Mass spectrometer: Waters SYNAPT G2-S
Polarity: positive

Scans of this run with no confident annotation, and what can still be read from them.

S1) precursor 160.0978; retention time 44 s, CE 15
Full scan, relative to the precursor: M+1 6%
102.058  16 | 103.036  22 | 103.042  15 | 114.093  79 C6H12NO+ | 142.084  15 | 160.097  999 C7H14NO3+ (precursor)
Annotation: Likely formula C7H13NO3 ([M+H]+, ion C7H14NO3+). (p = 0.77)

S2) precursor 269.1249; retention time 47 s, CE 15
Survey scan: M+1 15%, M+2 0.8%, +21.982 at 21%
110.073  999 | 111.075  110 | 112.079  47 | 141.070  34 | 145.106  54 | 147.118  35 | 153.032  43 | 156.077  93 C6H10N3O2+ | 160.136  42 | 162.106  38 | 169.035  43 C5H5N4O3+ | 180.070  33 | 190.096  39 | 194.042  42 | 209.774  35 | 222.887  101 | 227.097  30
Annotation: Tentatively N-Acetyl-L-carnosine, CC(=O)NCCC(=O)NC(Cc1cnc[nH]1)C(=O)O or a related isomer (C11H16N4O4, [M+H]+). (p = 0.58).
Possible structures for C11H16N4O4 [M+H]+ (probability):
N-Acetyl-L-carnosine, CC(=O)NCCC(=O)NC(Cc1cnc[nH]1)C(=O)O (0.24)
Hydroxyprolyl-Histidine, O=C(O)C(Cc1cnc[nH]1)NC(=O)C1CC(O)CN1 (0.04)
Histidylhydroxyproline, NC(Cc1c[nH]cn1)C(=O)N1CC(O)CC1C(=O)O (0.03)
not listed (0.69)

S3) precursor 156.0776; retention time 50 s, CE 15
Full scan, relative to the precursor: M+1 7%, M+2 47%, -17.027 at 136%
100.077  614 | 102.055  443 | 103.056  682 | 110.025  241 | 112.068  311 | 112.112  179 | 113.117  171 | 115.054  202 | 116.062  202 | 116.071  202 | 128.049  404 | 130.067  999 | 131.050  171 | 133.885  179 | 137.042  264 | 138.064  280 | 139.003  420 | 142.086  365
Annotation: Best ion formula, uncertain: C6H10N3O2+. Possibly formed in the source. Much of the strong signal is not assigned to this ion.
